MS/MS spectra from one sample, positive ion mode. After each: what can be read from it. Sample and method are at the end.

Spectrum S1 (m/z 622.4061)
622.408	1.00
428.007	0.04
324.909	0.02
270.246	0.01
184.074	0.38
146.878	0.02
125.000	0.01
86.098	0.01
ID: Probably PC 23:1;O, C31H60NO9P, as [M+H]+. Retention 2.9 min.
Annotated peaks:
  184.074 = C5H15NO4P+
  622.408 = precursor

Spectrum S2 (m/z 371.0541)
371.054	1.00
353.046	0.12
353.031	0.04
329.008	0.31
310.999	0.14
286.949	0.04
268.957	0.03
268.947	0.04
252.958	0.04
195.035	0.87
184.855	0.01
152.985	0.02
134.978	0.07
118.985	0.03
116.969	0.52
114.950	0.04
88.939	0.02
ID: Reads as metal adduct ion. Retention 2.9 min.

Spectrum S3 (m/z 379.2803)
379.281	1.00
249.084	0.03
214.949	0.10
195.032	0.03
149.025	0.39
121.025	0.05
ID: Ion formula C21H40NaO4+; adduct and structure open. Another ion of the same compound would help confirm this. Retention 2.9 min.

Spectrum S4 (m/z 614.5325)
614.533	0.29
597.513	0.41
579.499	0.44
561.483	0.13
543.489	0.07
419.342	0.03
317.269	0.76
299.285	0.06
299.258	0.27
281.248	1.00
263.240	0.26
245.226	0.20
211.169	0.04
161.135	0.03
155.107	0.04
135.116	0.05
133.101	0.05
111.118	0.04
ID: C36H72NO6+; most likely C36H68O6 as [M+NH4]+. No structure assigned. Retention 3.0 min.
Annotated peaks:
  133.101 = C10H13+
  135.116 = C10H15+
  211.169 = C13H23O2+
  245.226 = C18H29+
  281.248 = C18H33O2+
  299.258 = C18H35O3+
  317.269 = C18H37O4+
  579.499 = C36H67O5+
  614.533 = precursor

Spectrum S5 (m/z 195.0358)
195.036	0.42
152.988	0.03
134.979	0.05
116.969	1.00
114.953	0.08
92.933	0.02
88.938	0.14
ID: Reads as inorganic or metal-containing ion. Retention 3.0 min.

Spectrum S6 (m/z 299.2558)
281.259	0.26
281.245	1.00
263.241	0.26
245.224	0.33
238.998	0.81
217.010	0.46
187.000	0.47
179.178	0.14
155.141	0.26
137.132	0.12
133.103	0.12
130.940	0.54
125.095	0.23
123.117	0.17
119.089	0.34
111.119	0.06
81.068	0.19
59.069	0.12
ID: Ion formula C18H35O3+; adduct and structure open. A better scan would help confirm this. Much of the strong signal is not assigned to this ion. Retention 3.0 min.

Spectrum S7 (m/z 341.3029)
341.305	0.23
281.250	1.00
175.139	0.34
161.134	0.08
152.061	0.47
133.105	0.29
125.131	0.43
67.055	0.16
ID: Best ion formula, uncertain: C21H41O3+. A better scan would help confirm this. Retention 3.0 min.

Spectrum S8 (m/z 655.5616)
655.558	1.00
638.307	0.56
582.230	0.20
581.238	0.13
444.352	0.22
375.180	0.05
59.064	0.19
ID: Best ion formula, uncertain: C38H75N2O6+. Another ion of the same compound would help confirm this. Retention 3.0 min.

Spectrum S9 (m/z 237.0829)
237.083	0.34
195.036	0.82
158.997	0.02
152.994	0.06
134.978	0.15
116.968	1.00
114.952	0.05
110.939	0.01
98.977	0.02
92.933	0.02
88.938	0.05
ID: Likely calcium adduct ion: CaC8H21O3S+. Retention 3.1 min.

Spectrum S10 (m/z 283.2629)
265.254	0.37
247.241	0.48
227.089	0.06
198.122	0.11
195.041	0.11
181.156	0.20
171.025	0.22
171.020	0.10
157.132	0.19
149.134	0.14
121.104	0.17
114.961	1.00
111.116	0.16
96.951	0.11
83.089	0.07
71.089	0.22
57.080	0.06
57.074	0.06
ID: Ion formula C18H35O2+; adduct and structure open. Much of the strong signal is not assigned to this ion. Retention 3.1 min.

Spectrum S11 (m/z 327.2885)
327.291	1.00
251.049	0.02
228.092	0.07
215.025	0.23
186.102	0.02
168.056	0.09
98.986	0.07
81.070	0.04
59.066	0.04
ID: Best ion formula, uncertain: C20H39O3+. A better scan would help confirm this. Retention 3.1 min.

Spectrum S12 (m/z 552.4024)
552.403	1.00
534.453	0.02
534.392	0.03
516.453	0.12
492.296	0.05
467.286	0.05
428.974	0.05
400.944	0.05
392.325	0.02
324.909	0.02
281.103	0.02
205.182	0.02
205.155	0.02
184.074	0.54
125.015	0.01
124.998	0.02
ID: C28H59NO7P+; most likely C28H58NO7P as [M+H]+. No structure assigned. Class: Glycerophospholipids. Retention 3.2 min.
Annotated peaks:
  184.074 = C5H15NO4P+
  534.392 = C28H57NO6P+
  552.403 = precursor

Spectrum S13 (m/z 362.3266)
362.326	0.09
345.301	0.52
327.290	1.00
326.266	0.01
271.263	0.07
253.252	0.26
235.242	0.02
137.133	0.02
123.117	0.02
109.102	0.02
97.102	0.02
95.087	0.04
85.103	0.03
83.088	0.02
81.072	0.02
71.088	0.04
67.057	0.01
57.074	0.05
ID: Probably MG 17:0, C20H40O4, as [M+NH4]+. Retention 3.2 min.
Annotated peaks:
  253.252 = C17H33O+
  271.263 = C17H35O2+
  327.290 = C20H39O3+
  345.301 = C20H41O4+
  362.326 = precursor

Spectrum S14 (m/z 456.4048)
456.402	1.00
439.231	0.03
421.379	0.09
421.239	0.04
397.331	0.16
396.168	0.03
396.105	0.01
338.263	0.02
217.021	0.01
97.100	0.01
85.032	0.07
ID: Best ion formula, uncertain: C27H54NO4+. Retention 3.2 min.

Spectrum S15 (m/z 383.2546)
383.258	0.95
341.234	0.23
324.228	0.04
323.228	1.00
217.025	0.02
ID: Ion formula C20H40KO4+; adduct and structure open. Another ion of the same compound would help confirm this. Retention 3.2 min.

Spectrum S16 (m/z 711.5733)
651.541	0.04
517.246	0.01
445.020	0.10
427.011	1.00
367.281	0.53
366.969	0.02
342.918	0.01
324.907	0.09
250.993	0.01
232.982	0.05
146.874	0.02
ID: Best ion formula, uncertain: C40H80NaO8+. Retention 3.2 min.

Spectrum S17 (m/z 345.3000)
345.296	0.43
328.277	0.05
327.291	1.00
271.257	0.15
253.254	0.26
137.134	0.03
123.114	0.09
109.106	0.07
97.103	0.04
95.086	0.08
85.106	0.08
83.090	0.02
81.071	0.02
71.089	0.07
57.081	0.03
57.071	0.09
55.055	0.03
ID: A weak lead: MG 17:0, C20H40O4, [M+H]+. A better scan would help confirm this. Retention 3.3 min.
Annotated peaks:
  95.086 = C7H11+
  253.254 = C17H33O+
  327.291 = C20H39O3+
  345.296 = precursor

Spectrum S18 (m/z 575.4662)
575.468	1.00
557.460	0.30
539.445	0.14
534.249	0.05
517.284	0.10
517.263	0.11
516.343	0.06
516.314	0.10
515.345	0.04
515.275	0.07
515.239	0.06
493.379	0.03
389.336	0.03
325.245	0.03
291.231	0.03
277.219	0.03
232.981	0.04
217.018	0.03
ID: Best ion formula, uncertain: C36H63O5+. Retention 3.3 min.

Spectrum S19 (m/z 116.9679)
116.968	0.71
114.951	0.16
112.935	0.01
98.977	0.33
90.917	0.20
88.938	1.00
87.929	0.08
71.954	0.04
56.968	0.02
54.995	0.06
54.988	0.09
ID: Reads as inorganic or metal-containing ion. Retention 3.4 min.

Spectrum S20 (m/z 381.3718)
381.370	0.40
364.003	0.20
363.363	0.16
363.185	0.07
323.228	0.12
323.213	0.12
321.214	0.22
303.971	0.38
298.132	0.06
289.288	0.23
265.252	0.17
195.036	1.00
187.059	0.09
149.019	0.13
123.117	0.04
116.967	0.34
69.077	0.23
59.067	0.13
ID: Best ion formula, uncertain: C25H49O2+. A better scan would help confirm this. Retention 3.4 min.

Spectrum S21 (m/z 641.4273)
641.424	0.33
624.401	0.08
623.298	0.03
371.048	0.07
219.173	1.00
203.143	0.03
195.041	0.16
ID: Formula candidates: C36H57N4O6+ (score 0.09, explains 82%). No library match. Retention 3.4 min.

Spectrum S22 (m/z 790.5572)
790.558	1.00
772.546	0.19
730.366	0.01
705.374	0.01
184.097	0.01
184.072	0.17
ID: Probably PC 34:2;O2, C42H80NO10P, as [M+H]+. Retention 3.5 min.
Annotated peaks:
  772.546 = C42H79NO9P+
  790.558 = precursor

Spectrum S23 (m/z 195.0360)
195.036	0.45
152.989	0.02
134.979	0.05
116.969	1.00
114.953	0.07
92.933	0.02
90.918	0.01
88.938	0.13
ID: Reads as inorganic or metal-containing ion. Retention 3.5 min.

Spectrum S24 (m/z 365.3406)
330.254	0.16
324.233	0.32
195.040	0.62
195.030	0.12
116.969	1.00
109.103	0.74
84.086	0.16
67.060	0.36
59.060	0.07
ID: Best ion formula, uncertain: C24H45O2+. Another ion of the same compound would help confirm this. Retention 3.7 min.

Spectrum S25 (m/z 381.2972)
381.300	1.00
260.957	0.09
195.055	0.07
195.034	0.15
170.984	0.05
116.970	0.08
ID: Ion formula C21H42NaO4+; adduct and structure open. Another ion of the same compound would help confirm this. Retention 3.7 min.

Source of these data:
Study organism: Homo sapiens/Rattus norvegicus
Sample: method: QTOF positive mode
Study: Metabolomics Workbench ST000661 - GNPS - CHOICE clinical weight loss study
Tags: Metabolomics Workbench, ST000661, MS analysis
